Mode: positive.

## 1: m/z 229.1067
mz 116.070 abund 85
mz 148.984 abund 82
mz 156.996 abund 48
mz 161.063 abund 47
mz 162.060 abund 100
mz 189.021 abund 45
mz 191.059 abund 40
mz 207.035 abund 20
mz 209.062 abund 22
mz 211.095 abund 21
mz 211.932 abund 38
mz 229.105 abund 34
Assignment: Mass differences fit H2O to 211.095. Formula: undetermined. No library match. It comes off at 1.6 min.

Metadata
Organism or sample type: Homo sapiens
MS platform: maXis
Material: facial skin swab
Clinical group: healthy
Extract: ethanol-water 1:1
Method: C18 reverse phase, ESI positive, maXis
Study: Shiseido skin samples
